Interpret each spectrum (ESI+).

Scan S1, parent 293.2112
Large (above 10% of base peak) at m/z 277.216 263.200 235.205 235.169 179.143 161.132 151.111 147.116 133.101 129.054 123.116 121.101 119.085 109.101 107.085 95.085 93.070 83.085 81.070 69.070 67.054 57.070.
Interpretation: Composition C18H29O3+; not identified further. (p = 1.00). Elutes at 632 s.
Fragment ions: m/z 263.200 C17H27O2+ loss of CH2O; m/z 235.205 C16H27O+ loss of C2H2O2; m/z 235.169 C15H23O2+ loss of C3H6O; m/z 179.143 C12H19O+ loss of C6H10O2; m/z 161.132 C12H17+ loss of C6H12O3; m/z 151.111 C10H15O+ loss of C8H14O2; m/z 147.116 C11H15+ loss of C7H14O3; m/z 133.101 C10H13+ loss of C8H16O3; m/z 129.054 C6H9O3+ loss of C12H20; m/z 123.116 C9H15+ loss of C9H14O3; m/z 121.101 C9H13+ loss of C9H16O3; m/z 119.085 C9H11+ loss of C9H18O3; m/z 109.101 C8H13+ loss of C10H16O3; m/z 107.085 C8H11+ loss of C10H18O3; m/z 95.085 C7H11+ loss of C11H18O3; m/z 93.070 C7H9+; m/z 83.085 C6H11+; m/z 81.070 C6H9+; m/z 69.070 C5H9+; m/z 67.054 C5H7+; m/z 57.070 C4H9+

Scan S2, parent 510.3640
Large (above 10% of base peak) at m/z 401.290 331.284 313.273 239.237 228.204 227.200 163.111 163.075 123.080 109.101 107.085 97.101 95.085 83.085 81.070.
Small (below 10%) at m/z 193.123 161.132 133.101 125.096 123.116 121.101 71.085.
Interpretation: Tentative composition C25H52NO9+. (p = 0.58). Elutes at 625 s.
Fragment ions: m/z 401.290 C22H41O6+ loss of C3H11NO3; m/z 331.284 C19H39O4+ loss of C6H13NO5; m/z 313.273 C19H37O3+ loss of C6H15NO6; m/z 239.237 C16H31O+; m/z 227.200 C14H27O2+; m/z 193.123 C12H17O2+; m/z 163.111 C11H15O+; m/z 163.075 C10H11O2+; m/z 161.132 C12H17+; m/z 133.101 C10H13+; m/z 125.096 C8H13O+; m/z 123.116 C9H15+; m/z 123.080 C8H11O+; m/z 121.101 C9H13+; m/z 109.101 C8H13+; m/z 107.085 C8H11+; m/z 97.101 C7H13+; m/z 95.085 C7H11+; m/z 83.085 C6H11+; m/z 81.070 C6H9+; m/z 71.085 C5H11+

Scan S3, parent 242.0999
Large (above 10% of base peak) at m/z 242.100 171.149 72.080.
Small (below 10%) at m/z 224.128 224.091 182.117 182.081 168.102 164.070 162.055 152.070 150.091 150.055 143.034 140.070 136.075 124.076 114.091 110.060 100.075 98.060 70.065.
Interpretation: Fragments with one fitting formula: 150.091 C9H12NO+, 114.091 C6H12NO+, 100.075 C5H10NO+, 98.060 C5H8NO+, 72.080 C4H10N+, 70.065 C4H8N+. Commonly read as 70.065 (proline immonium), though other structures fit. Formula: undetermined. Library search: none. Elutes at 73 s.

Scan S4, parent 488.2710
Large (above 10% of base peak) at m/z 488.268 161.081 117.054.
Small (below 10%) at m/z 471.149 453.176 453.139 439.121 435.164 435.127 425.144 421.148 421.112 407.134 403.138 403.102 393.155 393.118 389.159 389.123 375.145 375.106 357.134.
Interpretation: C20H42NO12+; most likely C20H38O12 as [M+NH4]+. No structure assigned. A better scan would help confirm this. (p = 0.90). Elutes at 309 s.
Chance of each structure for C20H38O12 [M+NH4]+: COC(=O)COCCOCCOCCOCCOCCOCCOCCOCC(=O)OC: 0.09; O=C(O)CCOCCOCCOCCOCCOCCOCCOCCOCCC(=O)O: 0.05; not listed: 0.86
Fragment ions: m/z 488.268 precursor; m/z 161.081 C7H13O4+; m/z 117.054 C5H9O3+

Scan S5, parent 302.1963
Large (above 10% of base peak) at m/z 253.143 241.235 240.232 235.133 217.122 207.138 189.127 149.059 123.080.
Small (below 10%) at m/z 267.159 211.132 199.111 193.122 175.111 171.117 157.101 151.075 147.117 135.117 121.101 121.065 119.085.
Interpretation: C15H28NO5+; most likely C15H24O5 as [M+NH4]+. No structure assigned. (p = 0.94). Elutes at 445 s.
Fragment ions: m/z 267.159 C15H23O4+ loss of H2O + NH3; m/z 253.143 C14H21O4+ loss of CH7NO; m/z 235.133 C14H19O3+ loss of CH9NO2; m/z 217.122 C14H17O2+ loss of CH11NO3; m/z 211.132 C12H19O3+ loss of C3H9NO2; m/z 207.138 C13H19O2+ loss of C2H9NO3; m/z 199.111 C14H15O+ loss of CH13NO4; m/z 193.122 C12H17O2+ loss of C3H11NO3; m/z 189.127 C13H17O+ loss of C2H11NO4; m/z 175.111 C12H15O+ loss of C3H13NO4; m/z 171.117 C13H15+ loss of C2H13NO5; m/z 151.075 C9H11O2+ loss of C6H17NO3; m/z 149.059 C9H9O2+ loss of C6H19NO3; m/z 147.117 C11H15+ loss of C4H13NO5; m/z 135.117 C10H15+ loss of C5H13NO5; m/z 123.080 C8H11O+ loss of C7H17NO4; m/z 121.101 C9H13+ loss of C6H15NO5; m/z 121.065 C8H9O+ loss of C7H19NO4; m/z 119.085 C9H11+ loss of C6H17NO5

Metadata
MS platform: Orbitrap Fusion Lumos
Method: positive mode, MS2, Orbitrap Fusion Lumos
Material: algal extract mixed with marine dissolved organic matter
Study: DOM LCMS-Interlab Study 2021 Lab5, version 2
